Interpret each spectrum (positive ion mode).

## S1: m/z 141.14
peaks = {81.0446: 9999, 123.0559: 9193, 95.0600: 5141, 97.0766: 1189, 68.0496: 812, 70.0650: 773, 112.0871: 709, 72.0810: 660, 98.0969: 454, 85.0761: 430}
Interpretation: Fragments with one fitting formula: 97.0766 C5H9N2+, 72.0810 C4H10N+, 70.0650 C4H8N+, 68.0496 C4H6N+. Observed at 9.7 min.

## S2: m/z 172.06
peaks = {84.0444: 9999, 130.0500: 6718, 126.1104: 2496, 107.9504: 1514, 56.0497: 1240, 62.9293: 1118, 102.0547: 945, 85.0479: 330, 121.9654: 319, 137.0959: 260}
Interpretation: Fragments with one fitting formula: 130.0500 C5H8NO3+, 102.0547 C4H8NO2+, 84.0444 C4H6NO+, 56.0497 C3H6N+. Observed at 9.7 min.

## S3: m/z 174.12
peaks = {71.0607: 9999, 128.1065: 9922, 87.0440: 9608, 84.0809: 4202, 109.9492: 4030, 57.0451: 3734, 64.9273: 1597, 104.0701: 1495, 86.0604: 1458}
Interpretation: Unassigned. Observed at 9.7 min.

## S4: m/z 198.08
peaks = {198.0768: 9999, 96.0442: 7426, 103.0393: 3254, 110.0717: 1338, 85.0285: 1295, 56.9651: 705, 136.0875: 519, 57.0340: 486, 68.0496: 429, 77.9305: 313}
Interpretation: Fragments with one fitting formula: 110.0717 C5H8N3+, 68.0496 C4H6N+. Observed at 9.7 min.

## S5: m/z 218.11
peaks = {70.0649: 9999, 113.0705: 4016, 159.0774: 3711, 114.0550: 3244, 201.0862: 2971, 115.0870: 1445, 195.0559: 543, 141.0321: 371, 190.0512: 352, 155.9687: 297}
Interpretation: No confident match or formula. Observed at 9.7 min.

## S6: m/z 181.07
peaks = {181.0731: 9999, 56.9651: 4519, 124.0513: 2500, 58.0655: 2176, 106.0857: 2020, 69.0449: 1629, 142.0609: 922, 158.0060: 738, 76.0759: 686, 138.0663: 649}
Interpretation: Fragments with one fitting formula: 142.0609 C5H8N3O2+, 76.0759 C3H10NO+, 69.0449 C3H5N2+, 58.0655 C3H8N+. Observed at 9.7 min.

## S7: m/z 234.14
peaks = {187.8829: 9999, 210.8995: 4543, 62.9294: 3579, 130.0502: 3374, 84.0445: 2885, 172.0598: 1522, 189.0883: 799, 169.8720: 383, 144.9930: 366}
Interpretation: No confident match or formula. Observed at 9.7 min.

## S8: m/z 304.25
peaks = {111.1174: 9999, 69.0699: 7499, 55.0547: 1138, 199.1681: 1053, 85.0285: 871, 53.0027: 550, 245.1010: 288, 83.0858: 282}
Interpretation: Fragments with one fitting formula: 111.1174 C8H15+, 85.0285 C4H5O2+, 69.0699 C5H9+, 55.0547 C4H7+. Observed at 9.7 min.

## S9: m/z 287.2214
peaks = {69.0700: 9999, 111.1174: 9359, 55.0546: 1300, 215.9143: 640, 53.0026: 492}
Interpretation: Fragments with one fitting formula: 111.1174 C8H15+, 69.0700 C5H9+, 55.0546 C4H7+. Observed at 9.7 min.

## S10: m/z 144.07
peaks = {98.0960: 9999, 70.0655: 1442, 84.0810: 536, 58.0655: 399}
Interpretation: Fragments with one fitting formula: 98.0960 C6H12N+, 84.0810 C5H10N+, 70.0655 C4H8N+. Observed at 9.7 min.

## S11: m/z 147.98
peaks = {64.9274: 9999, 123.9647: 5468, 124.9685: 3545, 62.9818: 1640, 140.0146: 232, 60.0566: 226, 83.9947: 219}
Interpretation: Reads as inorganic or metal-containing ion. Confidence 0.80. Observed at 9.7 min.

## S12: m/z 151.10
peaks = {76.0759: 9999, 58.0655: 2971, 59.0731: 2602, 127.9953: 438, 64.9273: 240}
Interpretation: Fragments with one fitting formula: 58.0655 C3H8N+. Observed at 9.7 min.

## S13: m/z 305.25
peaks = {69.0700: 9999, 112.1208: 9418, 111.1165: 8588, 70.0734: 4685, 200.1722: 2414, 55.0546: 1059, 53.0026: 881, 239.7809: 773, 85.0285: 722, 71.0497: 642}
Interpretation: Fragments with one fitting formula: 85.0285 C4H5O2+, 71.0497 C4H7O+, 69.0700 C5H9+, 55.0546 C4H7+. Observed at 9.7 min.

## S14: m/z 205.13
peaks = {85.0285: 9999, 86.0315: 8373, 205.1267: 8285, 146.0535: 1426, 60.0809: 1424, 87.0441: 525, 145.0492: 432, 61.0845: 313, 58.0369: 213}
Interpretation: Fragments with one fitting formula: 60.0809 C3H10N+. Observed at 9.8 min.

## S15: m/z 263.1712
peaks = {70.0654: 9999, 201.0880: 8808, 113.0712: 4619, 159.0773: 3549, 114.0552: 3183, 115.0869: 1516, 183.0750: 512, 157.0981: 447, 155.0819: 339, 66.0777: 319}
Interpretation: Fragments with one fitting formula: 115.0869 C5H11N2O+, 114.0552 C5H8NO2+, 113.0712 C5H9N2O+, 70.0654 C4H8N+. Observed at 9.8 min.

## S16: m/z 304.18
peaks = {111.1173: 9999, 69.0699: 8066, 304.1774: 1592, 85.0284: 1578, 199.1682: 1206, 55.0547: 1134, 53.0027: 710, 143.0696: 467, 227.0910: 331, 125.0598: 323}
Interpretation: Fragments with one fitting formula: 111.1173 C8H15+, 85.0284 C4H5O2+, 69.0699 C5H9+, 55.0547 C4H7+. Observed at 9.8 min.

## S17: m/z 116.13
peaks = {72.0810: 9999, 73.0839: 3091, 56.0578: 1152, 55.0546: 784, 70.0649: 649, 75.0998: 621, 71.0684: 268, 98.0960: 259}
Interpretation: Fragments with one fitting formula: 72.0810 C4H10N+. Observed at 9.8 min.

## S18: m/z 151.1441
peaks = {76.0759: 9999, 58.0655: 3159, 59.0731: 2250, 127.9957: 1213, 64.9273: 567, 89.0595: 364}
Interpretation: The ion at 76.0759 would be the monomer if this is a proton-bound dimer. Fragments with one fitting formula: 76.0759 C3H10NO+. Observed at 9.8 min.

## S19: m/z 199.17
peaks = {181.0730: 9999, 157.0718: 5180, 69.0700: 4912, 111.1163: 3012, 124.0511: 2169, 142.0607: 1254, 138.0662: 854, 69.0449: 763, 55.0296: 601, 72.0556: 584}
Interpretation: Fragments with one fitting formula: 111.1163 C8H15+, 69.0700 C5H9+. Observed at 9.8 min.

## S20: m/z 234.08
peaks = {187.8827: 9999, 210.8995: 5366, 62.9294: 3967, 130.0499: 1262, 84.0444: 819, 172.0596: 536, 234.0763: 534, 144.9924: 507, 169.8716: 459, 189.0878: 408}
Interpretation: Reads as inorganic or metal-containing ion. Confidence 0.80. Observed at 9.8 min.

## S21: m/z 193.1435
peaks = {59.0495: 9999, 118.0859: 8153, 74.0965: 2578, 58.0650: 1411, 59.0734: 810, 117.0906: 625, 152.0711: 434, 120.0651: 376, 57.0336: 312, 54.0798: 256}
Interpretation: Fragments with one fitting formula: 118.0859 C5H12NO2+, 74.0965 C4H12N+, 59.0495 C3H7O+, 58.0650 C3H8N+. Observed at 9.8 min.

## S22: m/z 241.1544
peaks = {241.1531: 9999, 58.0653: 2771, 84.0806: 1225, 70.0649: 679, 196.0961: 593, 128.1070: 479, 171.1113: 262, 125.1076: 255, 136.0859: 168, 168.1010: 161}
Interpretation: Fragments with one fitting formula: 128.1070 C7H14NO+, 125.1076 C7H13N2+, 84.0806 C5H10N+, 70.0649 C4H8N+, 58.0653 C3H8N+. Observed at 9.8 min.

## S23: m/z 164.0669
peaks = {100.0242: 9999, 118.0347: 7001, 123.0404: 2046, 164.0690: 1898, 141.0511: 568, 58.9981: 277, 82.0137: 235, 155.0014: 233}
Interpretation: Likely magnesium adduct ion: MgC6H10N3O+. Confidence 0.56. Observed at 9.8 min.

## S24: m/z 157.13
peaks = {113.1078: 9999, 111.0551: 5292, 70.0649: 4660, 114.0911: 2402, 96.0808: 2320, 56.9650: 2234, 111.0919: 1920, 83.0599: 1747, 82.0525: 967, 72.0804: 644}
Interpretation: Fragments with one fitting formula: 83.0599 C4H7N2+. Observed at 9.8 min.

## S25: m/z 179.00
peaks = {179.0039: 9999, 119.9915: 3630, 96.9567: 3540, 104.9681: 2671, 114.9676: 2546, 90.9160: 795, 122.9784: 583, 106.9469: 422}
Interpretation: Reads as inorganic or metal-containing ion. Confidence 0.65. Observed at 9.8 min.

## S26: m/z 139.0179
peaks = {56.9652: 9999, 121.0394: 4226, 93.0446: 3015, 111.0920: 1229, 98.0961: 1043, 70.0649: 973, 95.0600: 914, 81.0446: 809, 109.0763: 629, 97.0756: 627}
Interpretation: Fragments with one fitting formula: 93.0446 C5H5N2+. Observed at 9.8 min.

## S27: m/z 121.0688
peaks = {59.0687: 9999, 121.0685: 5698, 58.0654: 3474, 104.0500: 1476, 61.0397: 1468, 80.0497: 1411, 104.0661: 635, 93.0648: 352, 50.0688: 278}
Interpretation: Composition C4H10NO3+; not identified further. The selected precursor is its M+1 isotope peak. Observed at 9.8 min.

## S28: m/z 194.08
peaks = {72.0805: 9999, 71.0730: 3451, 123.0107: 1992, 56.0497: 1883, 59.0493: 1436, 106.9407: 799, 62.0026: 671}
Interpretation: Fragments with one fitting formula: 72.0805 C4H10N+, 59.0493 C3H7O+, 56.0497 C3H6N+. Observed at 9.8 min.

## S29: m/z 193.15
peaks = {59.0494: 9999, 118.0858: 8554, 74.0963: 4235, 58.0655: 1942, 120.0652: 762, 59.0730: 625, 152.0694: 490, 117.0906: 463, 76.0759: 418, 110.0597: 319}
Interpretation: Fragments with one fitting formula: 74.0963 C4H12N+, 58.0655 C3H8N+. Observed at 9.9 min.

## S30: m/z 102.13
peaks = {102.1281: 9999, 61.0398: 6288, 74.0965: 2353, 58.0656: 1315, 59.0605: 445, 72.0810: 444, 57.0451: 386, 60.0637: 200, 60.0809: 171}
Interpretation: Fragments with one fitting formula: 58.0656 C3H8N+. Observed at 9.9 min.

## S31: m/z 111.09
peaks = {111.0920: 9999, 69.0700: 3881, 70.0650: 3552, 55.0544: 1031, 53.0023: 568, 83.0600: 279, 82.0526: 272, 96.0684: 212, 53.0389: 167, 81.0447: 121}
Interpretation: Fragments with one fitting formula: 83.0600 C4H7N2+, 70.0650 C4H8N+, 69.0700 C5H9+, 55.0544 C4H7+. Observed at 9.9 min.

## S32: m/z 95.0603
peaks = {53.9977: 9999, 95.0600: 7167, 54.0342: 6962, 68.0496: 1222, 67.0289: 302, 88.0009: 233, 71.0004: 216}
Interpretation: Fragments with one fitting formula: 68.0496 C4H6N+, 54.0342 C3H4N+. Observed at 9.9 min.

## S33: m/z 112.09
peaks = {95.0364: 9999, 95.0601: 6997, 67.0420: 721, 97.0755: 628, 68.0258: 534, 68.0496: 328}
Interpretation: Unknown. Observed at 9.9 min.

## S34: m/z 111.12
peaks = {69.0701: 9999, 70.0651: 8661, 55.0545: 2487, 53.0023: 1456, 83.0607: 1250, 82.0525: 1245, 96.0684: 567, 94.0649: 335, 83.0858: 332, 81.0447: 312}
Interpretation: No confident match or formula. Observed at 9.9 min.

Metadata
Sample origin: Homo sapiens
Mass spectrometer: Q Exactive
Smoking: Smoker
Clinical group: resistant hypertension patients
Material: urine
Method: pHILIC, Q Exactive, positive mode MS/MS
Extract: chloroform/methanol/water (1:3:1)
Title: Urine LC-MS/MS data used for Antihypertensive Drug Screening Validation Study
